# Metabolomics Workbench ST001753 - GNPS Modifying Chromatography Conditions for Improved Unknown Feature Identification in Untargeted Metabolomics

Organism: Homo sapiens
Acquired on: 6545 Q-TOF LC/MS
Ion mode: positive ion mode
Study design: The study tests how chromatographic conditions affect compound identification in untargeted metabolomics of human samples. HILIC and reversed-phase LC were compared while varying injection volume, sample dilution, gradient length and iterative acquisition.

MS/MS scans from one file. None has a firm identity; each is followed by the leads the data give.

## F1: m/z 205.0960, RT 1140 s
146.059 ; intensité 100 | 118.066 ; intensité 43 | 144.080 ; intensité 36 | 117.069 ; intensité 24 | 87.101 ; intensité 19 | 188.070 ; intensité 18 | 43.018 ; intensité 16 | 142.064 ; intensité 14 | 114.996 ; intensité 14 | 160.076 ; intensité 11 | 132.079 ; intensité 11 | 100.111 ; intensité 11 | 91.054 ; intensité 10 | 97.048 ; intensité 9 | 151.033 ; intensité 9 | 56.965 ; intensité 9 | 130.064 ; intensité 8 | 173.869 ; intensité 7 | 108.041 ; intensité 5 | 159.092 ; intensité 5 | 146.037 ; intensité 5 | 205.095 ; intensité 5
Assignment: Likely formula C11H12N2O2 ([M+H]+, ion C11H13N2O2+). This scan alone may not settle the call.
Peak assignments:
  205.095: C11H13N2O2+ precursor
  188.070: C11H10NO2+ loss of NH3
  160.076: C10H10NO+ loss of CH3NO
  159.092: C10H11N2+ loss of CH2O2
  146.059: C9H8NO+ loss of C2H5NO
  144.080: C10H10N+ loss of CH3NO2
  142.064: C10H8N+ loss of CH5NO2
  118.066: C8H8N+ loss of C3H5NO2
  117.069: C9H9+ loss of C2H4N2O2
  91.054: C7H7+ loss of C4H6N2O2
  43.018: C2H3O+ loss of C9H10N2O

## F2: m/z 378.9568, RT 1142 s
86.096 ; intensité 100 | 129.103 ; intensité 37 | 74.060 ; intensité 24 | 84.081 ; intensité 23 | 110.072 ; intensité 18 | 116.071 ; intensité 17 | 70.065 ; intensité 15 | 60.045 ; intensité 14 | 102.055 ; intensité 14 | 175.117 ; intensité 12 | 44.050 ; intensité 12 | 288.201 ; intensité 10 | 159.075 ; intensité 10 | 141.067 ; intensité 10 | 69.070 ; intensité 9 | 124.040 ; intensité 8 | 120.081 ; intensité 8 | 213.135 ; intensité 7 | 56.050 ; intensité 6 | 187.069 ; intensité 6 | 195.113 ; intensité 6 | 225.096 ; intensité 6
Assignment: Fragments with one fitting formula: 120.081 C8H10N+, 116.071 C5H10NO2+, 102.055 C4H8NO2+, 86.096 C5H12N+, 84.081 C5H10N+, 74.060 C3H8NO+, 70.065 C4H8N+, 69.070 C5H9+, 60.045 C2H6NO+. Commonly read as 86.096 (leucine or isoleucine immonium), 84.081 (lysine or pipecolate immonium), 70.065 (proline immonium), though other structures fit. No formula scored well. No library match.

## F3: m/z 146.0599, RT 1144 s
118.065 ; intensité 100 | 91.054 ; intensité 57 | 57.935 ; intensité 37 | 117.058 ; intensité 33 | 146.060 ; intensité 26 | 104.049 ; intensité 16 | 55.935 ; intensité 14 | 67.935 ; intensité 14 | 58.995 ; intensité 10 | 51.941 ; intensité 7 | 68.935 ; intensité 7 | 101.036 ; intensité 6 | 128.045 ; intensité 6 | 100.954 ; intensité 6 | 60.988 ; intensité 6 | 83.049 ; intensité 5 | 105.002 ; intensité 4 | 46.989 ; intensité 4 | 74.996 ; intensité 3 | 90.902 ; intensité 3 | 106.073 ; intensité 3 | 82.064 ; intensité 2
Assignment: The ion is C9H8NO+. This scan alone may not settle the call.
Peak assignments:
  146.060: C9H8NO+ precursor
  118.065: C8H8N+ loss of CO
  104.049: C7H6N+ loss of C2H2O
  91.054: C7H7+ loss of C2HNO

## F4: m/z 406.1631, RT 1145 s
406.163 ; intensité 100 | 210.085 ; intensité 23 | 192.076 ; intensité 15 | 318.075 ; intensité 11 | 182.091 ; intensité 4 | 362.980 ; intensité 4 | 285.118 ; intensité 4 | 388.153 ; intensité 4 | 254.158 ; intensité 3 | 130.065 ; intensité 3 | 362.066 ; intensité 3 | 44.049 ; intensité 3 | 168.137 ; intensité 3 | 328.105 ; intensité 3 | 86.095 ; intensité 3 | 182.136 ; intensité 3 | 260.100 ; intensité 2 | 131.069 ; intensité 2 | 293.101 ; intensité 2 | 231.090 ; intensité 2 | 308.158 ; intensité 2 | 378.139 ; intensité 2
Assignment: Neutral losses: H2O to 388.153. Fragments with one fitting formula: 130.065 C9H8N+, 44.049 C2H6N+. No formula scored well. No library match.

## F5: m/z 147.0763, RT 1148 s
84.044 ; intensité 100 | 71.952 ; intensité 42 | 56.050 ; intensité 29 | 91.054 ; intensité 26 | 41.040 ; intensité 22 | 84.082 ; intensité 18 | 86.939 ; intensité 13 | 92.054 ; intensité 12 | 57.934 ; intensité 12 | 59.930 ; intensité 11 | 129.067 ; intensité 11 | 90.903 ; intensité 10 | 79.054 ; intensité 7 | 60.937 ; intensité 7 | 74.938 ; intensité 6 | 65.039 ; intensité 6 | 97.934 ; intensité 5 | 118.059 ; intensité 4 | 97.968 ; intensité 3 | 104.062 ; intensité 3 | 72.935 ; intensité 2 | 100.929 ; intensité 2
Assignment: Likely formula C5H10N2O3 ([M+H]+, ion C5H11N2O3+).

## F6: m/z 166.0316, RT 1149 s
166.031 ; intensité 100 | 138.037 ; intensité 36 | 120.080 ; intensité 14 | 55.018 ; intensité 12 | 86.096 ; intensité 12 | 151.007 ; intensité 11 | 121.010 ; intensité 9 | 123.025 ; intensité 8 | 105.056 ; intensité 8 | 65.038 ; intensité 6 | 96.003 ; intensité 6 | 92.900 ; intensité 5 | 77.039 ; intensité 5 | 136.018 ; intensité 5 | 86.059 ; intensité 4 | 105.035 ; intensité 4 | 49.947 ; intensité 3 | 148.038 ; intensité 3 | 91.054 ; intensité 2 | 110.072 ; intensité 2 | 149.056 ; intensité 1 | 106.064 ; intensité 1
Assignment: Tentative composition C8H8NOS+.
Peak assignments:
  166.031: C8H8NOS+ precursor
  151.007: C7H5NOS+•
  138.037: C7H8NS+ loss of CO
  123.025: C7H7S+ loss of HNCO
  121.010: C7H5S+ loss of CH3NO
  96.003: C5H4S+•
  91.054: C7H7+ loss of CHNOS
  77.039: C6H5+ loss of C2H3NOS
  65.038: C5H5+ loss of C3H3NOS
  55.018: C3H3O+ loss of C5H5NS

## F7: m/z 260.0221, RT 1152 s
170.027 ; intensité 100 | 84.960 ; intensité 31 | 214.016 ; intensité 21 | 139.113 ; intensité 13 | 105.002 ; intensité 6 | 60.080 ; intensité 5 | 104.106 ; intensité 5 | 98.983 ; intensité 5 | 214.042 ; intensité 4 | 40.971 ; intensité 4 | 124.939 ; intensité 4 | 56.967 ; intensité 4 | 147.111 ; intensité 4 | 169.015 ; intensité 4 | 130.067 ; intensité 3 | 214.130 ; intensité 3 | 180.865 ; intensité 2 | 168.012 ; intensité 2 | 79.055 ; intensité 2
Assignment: Likely formula C9H9NO6S ([M+H]+, ion C9H10NO6S+).
Peak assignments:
  214.016: C8H8NO4S+ loss of CH2O2
  170.027: C7H8NO2S+ loss of C2H2O4

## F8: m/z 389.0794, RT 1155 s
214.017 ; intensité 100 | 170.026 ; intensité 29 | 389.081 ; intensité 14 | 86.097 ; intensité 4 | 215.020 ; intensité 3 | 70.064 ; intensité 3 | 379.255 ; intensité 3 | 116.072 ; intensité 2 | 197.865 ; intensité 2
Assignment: Candidate ion formulas, none certain: C18H17N2O6S+ (58% of fragment height). If right, neutral C18H16N2O6S, [M+H]+. Assuming C18H17N2O6S+: main product ions: 214.017 C8H8NO4S+, 170.026 C7H8NO2S+. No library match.
